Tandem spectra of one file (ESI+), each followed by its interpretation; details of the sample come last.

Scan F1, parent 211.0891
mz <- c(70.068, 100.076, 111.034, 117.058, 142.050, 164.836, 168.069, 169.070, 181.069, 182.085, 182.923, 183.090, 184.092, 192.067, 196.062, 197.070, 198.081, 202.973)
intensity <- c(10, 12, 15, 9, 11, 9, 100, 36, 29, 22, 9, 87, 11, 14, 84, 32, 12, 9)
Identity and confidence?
[M+H]+ of C13H10N2O, probably Pyocyanin, C[n+]1c2ccccc2nc2c([O-])cccc21. Class: Diazanaphthalenes. RT 93 s.
Peaks: 197.070: C12H9N2O+ | 183.090: C12H11N2+
Structure candidates for C13H10N2O [M+H]+, most likely first: Pyocyanin, C[n+]1c2ccccc2nc2c([O-])cccc21: 0.87 | not listed: 0.13

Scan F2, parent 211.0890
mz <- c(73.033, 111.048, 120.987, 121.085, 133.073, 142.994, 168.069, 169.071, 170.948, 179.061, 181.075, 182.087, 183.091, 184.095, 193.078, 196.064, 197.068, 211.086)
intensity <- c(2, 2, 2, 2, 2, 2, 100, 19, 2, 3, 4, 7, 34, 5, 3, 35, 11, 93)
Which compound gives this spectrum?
[M+H]+ of C13H10N2O, probably Pyocyanin, C[n+]1c2ccccc2nc2c([O-])cccc21. Class: Diazanaphthalenes. RT 100 s.
Peaks: 211.086: precursor | 183.091: C12H11N2+ | 181.075: C12H9N2+
Structure candidates for C13H10N2O [M+H]+, most likely first: Pyocyanin, C[n+]1c2ccccc2nc2c([O-])cccc21: 0.89 | not listed: 0.11

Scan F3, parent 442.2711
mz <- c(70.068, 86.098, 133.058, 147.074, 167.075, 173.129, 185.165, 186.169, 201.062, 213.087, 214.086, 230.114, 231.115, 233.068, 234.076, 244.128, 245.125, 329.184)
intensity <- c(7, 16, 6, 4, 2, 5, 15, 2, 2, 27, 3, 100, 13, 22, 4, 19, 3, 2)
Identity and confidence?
Likely formula C20H35N5O6 ([M+H]+, ion C20H36N5O6+). RT 102 s.
Peaks: 244.128: C10H18N3O4+ | 233.068: C10H9N4O3+ | 230.114: C9H16N3O4+ | 213.087: C9H13N2O4+ | 185.165: C10H21N2O+ | 173.129: C8H17N2O2+ | 86.098: C5H12N+
Structure candidates for C20H35N5O6 [M+H]+, most likely first: CCC(C)C(N)C(=O)NC(C(=O)N1CCCC1C(=O)NC(CC(N)=O)C(=O)O)C(C)C (in silico): 0.06 | CC(C)CC(N)C(=O)NC(C(=O)N1CCCC1C(=O)NC(CC(N)=O)C(=O)O)C(C)C (in silico): 0.04 | not listed: 0.90

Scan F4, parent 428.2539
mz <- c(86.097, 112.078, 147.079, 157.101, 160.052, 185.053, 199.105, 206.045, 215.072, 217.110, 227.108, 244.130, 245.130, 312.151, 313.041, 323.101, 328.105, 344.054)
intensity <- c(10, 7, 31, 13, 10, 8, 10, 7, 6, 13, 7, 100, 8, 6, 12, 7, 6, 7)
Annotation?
Likely formula C19H33N5O6 ([M+H]+, ion C19H34N5O6+). Class: Polypeptides. A better scan would help confirm this. RT 102 s.
Peaks: 244.130: C10H18N3O4+ | 227.108: C15H15O2+ | 215.072: C13H11O3+ | 199.105: C4H15N4O5+ | 157.101: C12H13+ | 147.079: C10H11O+ | 86.097: C5H12N+
Structure candidates for C19H33N5O6 [M+H]+, most likely first: CCC(C)C(NC(=O)C(C)N)C(=O)N1CCCC1C(=O)NC(CCC(N)=O)C(=O)O (in silico): 0.11 | CC(C)CC(NC(=O)C(C)N)C(=O)N1CCCC1C(=O)NC(CCC(N)=O)C(=O)O (in silico): 0.07 | not listed: 0.82

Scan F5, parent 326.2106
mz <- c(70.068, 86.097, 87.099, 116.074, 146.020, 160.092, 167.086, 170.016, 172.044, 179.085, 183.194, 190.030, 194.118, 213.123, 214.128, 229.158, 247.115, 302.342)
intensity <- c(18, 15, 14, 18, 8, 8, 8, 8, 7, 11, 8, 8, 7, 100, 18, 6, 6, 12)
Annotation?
Likely formula C16H27N3O4 ([M+H]+, ion C16H28N3O4+). A better scan would help confirm this. RT 104 s.
Peaks: 213.123: C10H17N2O3+ | 194.118: C11H16NO2+ | 179.085: C14H11+ | 167.086: C13H11+ | 146.020: C3H4N3O4+ | 86.097: C5H12N+
Structure candidates for C16H27N3O4 [M+H]+, most likely first: Ile-Pro-Pro, CCC(C)C(N)C(=O)N1CCCC1C(=O)N1CCCC1C(=O)O: 0.24 | Leu-Pro-Pro, CC(C)CC(N)C(=O)N1CCCC1C(=O)N1CCCC1C(=O)O: 0.23 | not listed: 0.53

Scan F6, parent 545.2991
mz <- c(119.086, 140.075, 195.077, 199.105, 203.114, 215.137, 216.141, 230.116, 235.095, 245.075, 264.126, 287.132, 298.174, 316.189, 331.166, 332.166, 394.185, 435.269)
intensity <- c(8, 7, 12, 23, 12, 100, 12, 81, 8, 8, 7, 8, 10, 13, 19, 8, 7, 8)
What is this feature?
Likely formula C23H40N6O9 ([M+H]+, ion C23H41N6O9+). A better scan would help confirm this. RT 104 s.
Peaks: 332.166: C10H26N3O9+ | 264.126: C15H14N5+ | 203.114: C7H15N4O3+ | 195.077: C9H11N2O3+ | 119.086: C9H11+
Structure candidates for C23H40N6O9 [M+H]+, most likely first: CC(C)C(NC(=O)C1CCCN1C(=O)C(NC(=O)C(CCC(N)=O)NC(=O)C(N)C(C)O)C(C)O)C(=O)O (in silico): 0.19 | not listed: 0.81

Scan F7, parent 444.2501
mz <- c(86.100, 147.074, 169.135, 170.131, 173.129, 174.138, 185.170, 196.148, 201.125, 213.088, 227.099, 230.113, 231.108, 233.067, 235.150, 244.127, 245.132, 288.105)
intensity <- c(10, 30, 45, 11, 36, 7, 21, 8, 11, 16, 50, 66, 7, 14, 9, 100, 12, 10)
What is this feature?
Ion formula probably C19H34N5O7+. A better scan would help confirm this. RT 106 s.
Peaks: 288.105: C12H18NO7+ | 231.108: C8H15N4O4+ | 230.113: C9H16N3O4+ | 227.099: C5H15N4O6+ | 213.088: C9H13N2O4+ | 201.125: C9H17N2O3+ | 173.129: C8H17N2O2+ | 169.135: C9H17N2O+

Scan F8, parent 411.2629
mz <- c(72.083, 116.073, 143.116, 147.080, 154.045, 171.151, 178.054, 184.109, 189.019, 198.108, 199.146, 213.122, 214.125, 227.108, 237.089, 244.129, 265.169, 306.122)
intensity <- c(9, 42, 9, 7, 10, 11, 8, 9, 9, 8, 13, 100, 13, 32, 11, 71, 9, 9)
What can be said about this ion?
Ion formula probably C20H35N4O5+. A better scan would help confirm this. RT 106 s.
Peaks: 244.129: C10H18N3O4+ | 237.089: C11H13N2O4+ | 213.122: C10H17N2O3+ | 198.108: C5H16N3O5+ | 184.109: C8H14N3O2+ | 147.080: C10H11O+ | 72.083: C4H10N+
Structure candidates for C20H34N4O5 [M+H]+, most likely first: CC(C)C(N)C(=O)NC(C(=O)N1CCCC1C(=O)N1CCCC1C(=O)O)C(C)C: 0.23 | CC(C)C(N)C(=O)N1CCCC1C(=O)OC(=O)C1CCCN1C(=O)C(N)C(C)C: 0.05 | not listed: 0.72

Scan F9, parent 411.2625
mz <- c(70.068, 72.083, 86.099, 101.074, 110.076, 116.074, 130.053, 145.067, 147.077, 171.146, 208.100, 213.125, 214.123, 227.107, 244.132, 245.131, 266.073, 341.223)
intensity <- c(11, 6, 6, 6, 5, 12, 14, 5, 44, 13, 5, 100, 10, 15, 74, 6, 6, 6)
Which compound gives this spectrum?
Tentatively CC(C)C(N)C(=O)NC(C(=O)N1CCCC1C(=O)N1CCCC1C(=O)O)C(C)C or a related isomer (C20H34N4O5, [M+H]+). Class: Polypeptides. RT 108 s.
Peaks: 244.132: C10H18N3O4+ | 214.123: C14H16NO+ | 147.077: C5H11N2O3+ | 72.083: C4H10N+
Structure candidates for C20H34N4O5 [M+H]+, most likely first: CC(C)C(N)C(=O)NC(C(=O)N1CCCC1C(=O)N1CCCC1C(=O)O)C(C)C: 0.69 | not listed: 0.31

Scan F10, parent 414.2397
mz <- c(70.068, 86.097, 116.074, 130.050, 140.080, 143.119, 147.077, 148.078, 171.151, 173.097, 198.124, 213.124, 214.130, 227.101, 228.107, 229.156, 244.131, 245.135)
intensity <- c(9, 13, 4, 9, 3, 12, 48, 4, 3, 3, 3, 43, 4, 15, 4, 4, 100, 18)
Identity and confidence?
Ion formula probably C18H32N5O6+. A better scan would help confirm this. RT 110 s.
Peaks: 213.124: C10H17N2O3+ | 147.077: C5H11N2O3+ | 143.119: C7H15N2O+ | 130.050: C5H8NO3+ | 86.097: C5H12N+

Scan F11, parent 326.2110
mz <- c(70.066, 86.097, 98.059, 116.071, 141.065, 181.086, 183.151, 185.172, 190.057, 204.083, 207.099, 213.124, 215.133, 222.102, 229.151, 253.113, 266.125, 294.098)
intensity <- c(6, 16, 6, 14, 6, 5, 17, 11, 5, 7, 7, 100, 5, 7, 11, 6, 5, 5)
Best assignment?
Ion formula probably C16H28N3O4+. RT 110 s.
Peaks: 213.124: C10H17N2O3+ | 183.151: C10H19N2O+ | 181.086: C10H13O3+ | 141.065: C6H9N2O2+ | 116.071: C5H10NO2+ | 98.059: C5H8NO+ | 86.097: C5H12N+ | 70.066: C4H8N+
Structure candidates for C16H27N3O4 [M+H]+, most likely first: Ile-Pro-Pro, CCC(C)C(N)C(=O)N1CCCC1C(=O)N1CCCC1C(=O)O: 0.38 | Leu-Pro-Pro, CC(C)CC(N)C(=O)N1CCCC1C(=O)N1CCCC1C(=O)O: 0.13 | not listed: 0.49

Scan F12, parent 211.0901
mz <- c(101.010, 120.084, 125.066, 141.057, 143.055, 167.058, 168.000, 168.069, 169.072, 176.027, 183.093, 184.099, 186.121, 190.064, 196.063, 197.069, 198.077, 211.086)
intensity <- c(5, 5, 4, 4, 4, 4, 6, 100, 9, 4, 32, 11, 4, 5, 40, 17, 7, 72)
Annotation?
[M+H]+ of C13H10N2O, probably Pyocyanin, C[n+]1c2ccccc2nc2c([O-])cccc21. Class: Diazanaphthalenes. RT 110 s.
Peaks: 211.086: precursor | 183.093: C12H11N2+
Structure candidates for C13H10N2O [M+H]+, most likely first: Pyocyanin, C[n+]1c2ccccc2nc2c([O-])cccc21: 0.88 | not listed: 0.12

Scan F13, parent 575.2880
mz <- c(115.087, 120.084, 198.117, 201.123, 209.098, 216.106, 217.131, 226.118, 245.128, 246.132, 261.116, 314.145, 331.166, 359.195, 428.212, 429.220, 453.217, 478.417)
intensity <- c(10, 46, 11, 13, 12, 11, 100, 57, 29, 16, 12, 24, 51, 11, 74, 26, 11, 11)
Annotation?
Tentatively NC(=O)CCC(NC(=O)C1CCCN1C(=O)C1CCCN1C(=O)C(N)Cc1ccccc1)C(=O)NC(CO)C(=O)O or a related isomer (C27H38N6O8, [M+H]+). Class: Polypeptides. A better scan would help confirm this. RT 111 s.
Peaks: 453.217: C24H29N4O5+ | 314.145: C12H20N5O5+ | 246.132: C11H20NO5+ | 245.128: C14H17N2O2+ | 226.118: C10H16N3O3+ | 201.123: C9H17N2O3+ | 115.087: C5H11N2O+
Structure candidates for C27H38N6O8 [M+H]+, most likely first: NC(=O)CCC(NC(=O)C1CCCN1C(=O)C1CCCN1C(=O)C(N)Cc1ccccc1)C(=O)NC(CO)C(=O)O: 0.67 | not listed: 0.33

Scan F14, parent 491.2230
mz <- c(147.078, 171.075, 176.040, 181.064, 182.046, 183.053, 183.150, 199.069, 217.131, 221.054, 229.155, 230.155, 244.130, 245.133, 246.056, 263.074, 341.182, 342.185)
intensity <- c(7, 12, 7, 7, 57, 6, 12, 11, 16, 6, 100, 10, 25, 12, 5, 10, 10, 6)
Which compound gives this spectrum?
Likely formula C20H34N4O8S ([M+H]+, ion C20H35N4O8S+). A better scan would help confirm this. RT 112 s.
Peaks: 244.130: C10H18N3O4+ | 229.155: C11H21N2O3+ | 183.150: C10H19N2O+ | 171.075: C7H11N2O3+ | 147.078: C5H11N2O3+

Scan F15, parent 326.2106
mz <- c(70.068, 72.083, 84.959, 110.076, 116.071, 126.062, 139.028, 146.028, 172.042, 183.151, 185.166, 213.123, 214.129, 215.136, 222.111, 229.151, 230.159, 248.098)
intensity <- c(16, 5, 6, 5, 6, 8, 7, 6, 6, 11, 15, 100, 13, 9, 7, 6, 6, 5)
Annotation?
Ion formula probably C16H28N3O4+. RT 113 s.
Peaks: 222.111: C12H16NO3+ | 215.136: C10H19N2O3+ | 213.123: C10H17N2O3+ | 185.166: C10H21N2O+ | 183.151: C10H19N2O+ | 116.071: C5H10NO2+ | 72.083: C4H10N+
Structure candidates for C16H27N3O4 [M+H]+, most likely first: Ile-Pro-Pro, CCC(C)C(N)C(=O)N1CCCC1C(=O)N1CCCC1C(=O)O: 0.38 | Leu-Pro-Pro, CC(C)CC(N)C(=O)N1CCCC1C(=O)N1CCCC1C(=O)O: 0.13 | not listed: 0.49

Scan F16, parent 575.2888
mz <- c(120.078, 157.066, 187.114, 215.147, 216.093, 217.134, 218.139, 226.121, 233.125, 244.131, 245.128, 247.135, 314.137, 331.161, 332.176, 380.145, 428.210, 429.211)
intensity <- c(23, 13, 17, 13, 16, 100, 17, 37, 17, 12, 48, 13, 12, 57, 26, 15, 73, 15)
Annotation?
Ion formula probably C27H39N6O8+. A better scan would help confirm this. RT 113 s.
Peaks: 245.128: C14H17N2O2+ | 233.125: C8H17N4O4+ | 217.134: C13H17N2O+ | 187.114: C13H15O+ | 157.066: C11H9O+
Structure candidates for C27H38N6O8 [M+H]+, most likely first: NC(=O)CCC(NC(=O)C1CCCN1C(=O)C1CCCN1C(=O)C(N)Cc1ccccc1)C(=O)NC(CO)C(=O)O: 0.24 | not listed: 0.76

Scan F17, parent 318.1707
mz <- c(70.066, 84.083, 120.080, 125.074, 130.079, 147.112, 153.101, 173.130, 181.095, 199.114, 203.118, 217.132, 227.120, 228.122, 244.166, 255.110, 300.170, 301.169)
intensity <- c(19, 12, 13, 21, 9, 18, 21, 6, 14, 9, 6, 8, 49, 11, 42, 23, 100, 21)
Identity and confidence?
Ion formula probably C18H24NO4+. A better scan would help confirm this. Some main peaks are unassigned, so the spectrum may be mixed. RT 118 s.

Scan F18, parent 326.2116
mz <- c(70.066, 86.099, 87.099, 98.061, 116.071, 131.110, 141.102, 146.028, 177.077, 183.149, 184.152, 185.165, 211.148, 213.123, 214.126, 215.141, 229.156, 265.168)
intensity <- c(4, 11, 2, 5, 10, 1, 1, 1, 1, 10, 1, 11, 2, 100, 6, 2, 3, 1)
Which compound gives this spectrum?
Tentatively Ile-Pro-Pro, CCC(C)C(N)C(=O)N1CCCC1C(=O)N1CCCC1C(=O)O or a related isomer (C16H27N3O4, [M+H]+). Class: Polypeptides. RT 118 s.
Peaks: 213.123: C10H17N2O3+ | 185.165: C10H21N2O+ | 183.149: C10H19N2O+ | 116.071: C5H10NO2+ | 98.061: C5H8NO+
Structure candidates for C16H27N3O4 [M+H]+, most likely first: Ile-Pro-Pro, CCC(C)C(N)C(=O)N1CCCC1C(=O)N1CCCC1C(=O)O: 0.32 | Leu-Pro-Pro, CC(C)CC(N)C(=O)N1CCCC1C(=O)N1CCCC1C(=O)O: 0.26 | not listed: 0.42

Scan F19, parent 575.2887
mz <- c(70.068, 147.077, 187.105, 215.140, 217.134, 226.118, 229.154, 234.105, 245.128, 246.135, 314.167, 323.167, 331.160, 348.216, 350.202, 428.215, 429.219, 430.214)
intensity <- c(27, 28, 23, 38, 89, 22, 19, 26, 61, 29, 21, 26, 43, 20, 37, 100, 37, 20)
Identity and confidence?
Tentatively NC(=O)CCC(NC(=O)C1CCCN1C(=O)C1CCCN1C(=O)C(N)Cc1ccccc1)C(=O)NC(CO)C(=O)O or a related isomer (C27H38N6O8, [M+H]+). Class: Polypeptides. A better scan would help confirm this. RT 119 s.
Peaks: 350.202: C13H28N5O6+ | 245.128: C14H17N2O2+ | 229.154: C11H21N2O3+ | 226.118: C10H16N3O3+ | 217.134: C13H17N2O+ | 215.140: C10H19N2O3+ | 147.077: C5H11N2O3+
Structure candidates for C27H38N6O8 [M+H]+, most likely first: NC(=O)CCC(NC(=O)C1CCCN1C(=O)C1CCCN1C(=O)C(N)Cc1ccccc1)C(=O)NC(CO)C(=O)O: 0.64 | not listed: 0.36

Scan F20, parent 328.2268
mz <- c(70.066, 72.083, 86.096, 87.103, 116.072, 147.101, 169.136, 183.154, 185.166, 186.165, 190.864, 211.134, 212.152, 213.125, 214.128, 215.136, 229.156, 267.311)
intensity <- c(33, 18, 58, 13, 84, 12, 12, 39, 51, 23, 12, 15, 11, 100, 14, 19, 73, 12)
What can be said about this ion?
Ion formula probably C16H30N3O4+. A better scan would help confirm this. RT 120 s.
Peaks: 229.156: C11H21N2O3+ | 211.134: C12H19O3+ | 185.166: C10H21N2O+ | 147.101: C7H15O3+ | 116.072: C5H10NO2+ | 86.096: C5H12N+ | 72.083: C4H10N+ | 70.066: C4H8N+
Structure candidates for C16H29N3O4 [M+H]+, most likely first: CCC(C)C(NC(=O)C1CCCN1C(=O)C(N)C(C)C)C(=O)O: 0.08 | Diprotin B, CC(C)CC(NC(=O)C1CCCN1C(=O)C(N)C(C)C)C(=O)O: 0.08 | Ile-Pro-Val, CCC(C)C(N)C(=O)N1CCCC1C(=O)NC(C(=O)O)C(C)C: 0.04 | not listed: 0.80

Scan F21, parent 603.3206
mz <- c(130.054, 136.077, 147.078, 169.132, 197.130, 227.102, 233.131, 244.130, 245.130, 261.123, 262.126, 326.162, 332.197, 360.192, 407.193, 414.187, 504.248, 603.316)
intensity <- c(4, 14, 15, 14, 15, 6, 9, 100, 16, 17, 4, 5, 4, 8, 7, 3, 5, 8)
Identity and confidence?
[M+H]+ of C29H42N6O8; probably CC(C)C(N)C(=O)N1CCCC1C(=O)NC(Cc1ccc(O)cc1)C(=O)N1CCCC1C(=O)NC(CCC(N)=O)C(=O)O or a near isomer. RT 121 s.
Peaks: 603.316: precursor | 504.248: C24H34N5O7+ | 261.123: C14H17N2O3+ | 244.130: C10H18N3O4+ | 233.131: C18H17+ | 147.078: C5H11N2O3+ | 136.077: C8H10NO+
Structure candidates for C29H42N6O8 [M+H]+, most likely first: CC(C)C(N)C(=O)N1CCCC1C(=O)NC(Cc1ccc(O)cc1)C(=O)N1CCCC1C(=O)NC(CCC(N)=O)C(=O)O: 0.75 | not listed: 0.25

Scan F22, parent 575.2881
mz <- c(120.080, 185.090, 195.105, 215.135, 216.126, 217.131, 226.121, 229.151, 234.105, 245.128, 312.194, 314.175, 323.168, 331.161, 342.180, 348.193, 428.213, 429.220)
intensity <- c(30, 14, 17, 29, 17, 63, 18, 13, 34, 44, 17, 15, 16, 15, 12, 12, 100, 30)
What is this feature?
Tentatively NC(=O)CCC(NC(=O)C1CCCN1C(=O)C1CCCN1C(=O)C(N)Cc1ccccc1)C(=O)NC(CO)C(=O)O or a related isomer (C27H38N6O8, [M+H]+). Class: Polypeptides. A better scan would help confirm this. RT 121 s.
Peaks: 245.128: C14H17N2O2+ | 234.105: C15H12N3+ | 120.080: C8H10N+
Structure candidates for C27H38N6O8 [M+H]+, most likely first: NC(=O)CCC(NC(=O)C1CCCN1C(=O)C1CCCN1C(=O)C(N)Cc1ccccc1)C(=O)NC(CO)C(=O)O: 0.63 | not listed: 0.37

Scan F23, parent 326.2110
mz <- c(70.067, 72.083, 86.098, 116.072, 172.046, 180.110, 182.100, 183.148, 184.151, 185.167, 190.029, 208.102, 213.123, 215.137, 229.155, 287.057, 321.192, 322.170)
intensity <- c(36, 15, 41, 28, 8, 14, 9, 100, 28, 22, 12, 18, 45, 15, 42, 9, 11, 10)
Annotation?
Likely formula C16H27N3O4 ([M+H]+, ion C16H28N3O4+). A better scan would help confirm this. RT 123 s.
Peaks: 229.155: C11H21N2O3+ | 215.137: C10H19N2O3+ | 213.123: C10H17N2O3+ | 185.167: C10H21N2O+ | 183.148: C10H19N2O+ | 116.072: C5H10NO2+ | 86.098: C5H12N+ | 72.083: C4H10N+ | 70.067: C4H8N+
Structure candidates for C16H27N3O4 [M+H]+, most likely first: Ile-Pro-Pro, CCC(C)C(N)C(=O)N1CCCC1C(=O)N1CCCC1C(=O)O: 0.23 | Leu-Pro-Pro, CC(C)CC(N)C(=O)N1CCCC1C(=O)N1CCCC1C(=O)O: 0.22 | Pro-Ile-Pro, CCC(C)C(NC(=O)C1CCCN1)C(=O)N1CCCC1C(=O)O: 0.03 | not listed: 0.52

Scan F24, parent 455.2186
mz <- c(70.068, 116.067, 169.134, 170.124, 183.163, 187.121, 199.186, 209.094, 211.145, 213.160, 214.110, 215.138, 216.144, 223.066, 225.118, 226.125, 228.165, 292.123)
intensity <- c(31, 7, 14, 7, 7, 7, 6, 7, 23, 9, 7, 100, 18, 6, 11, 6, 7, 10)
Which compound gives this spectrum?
Likely formula C20H30N4O8 ([M+H]+, ion C20H31N4O8+). A better scan would help confirm this. RT 123 s.
Peaks: 226.125: C15H16NO+ | 225.118: C6H17N4O5+ | 223.066: C5H11N4O6+ | 215.138: C10H19N2O3+ | 213.160: C11H21N2O2+ | 211.145: C11H19N2O2+ | 169.134: C9H17N2O+
Structure candidates for C20H30N4O8 [M+H]+, most likely first: CC(C)C(NC(=O)C1CCCN1C(=O)C(CCC(=O)O)NC(=O)C1CCC(=O)N1)C(=O)O (in silico): 0.18 | not listed: 0.82

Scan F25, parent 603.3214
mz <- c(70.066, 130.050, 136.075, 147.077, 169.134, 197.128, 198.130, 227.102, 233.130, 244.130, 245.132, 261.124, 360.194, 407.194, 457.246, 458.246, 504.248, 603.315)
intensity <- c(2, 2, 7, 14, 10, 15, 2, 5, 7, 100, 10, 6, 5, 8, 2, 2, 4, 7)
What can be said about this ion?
[M+H]+ of C29H42N6O8; probably CC(C)C(N)C(=O)N1CCCC1C(=O)NC(Cc1ccc(O)cc1)C(=O)N1CCCC1C(=O)NC(CCC(N)=O)C(=O)O or a near isomer. Class: Polypeptides. RT 124 s.
Peaks: 603.315: precursor | 504.248: C24H34N5O7+ | 244.130: C10H18N3O4+ | 197.128: C10H17N2O2+ | 169.134: C9H17N2O+ | 147.077: C5H11N2O3+ | 136.075: C8H10NO+
Structure candidates for C29H42N6O8 [M+H]+, most likely first: CC(C)C(N)C(=O)N1CCCC1C(=O)NC(Cc1ccc(O)cc1)C(=O)N1CCCC1C(=O)NC(CCC(N)=O)C(=O)O: 0.78 | not listed: 0.22

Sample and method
Species: Pseudomonas aeruginosa
Acquired on: microTOF LC
Strain: PA14
Genotype: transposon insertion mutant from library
Extract: ethyl acetate/methanol
Title: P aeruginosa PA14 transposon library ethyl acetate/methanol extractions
Keywords: proteomics
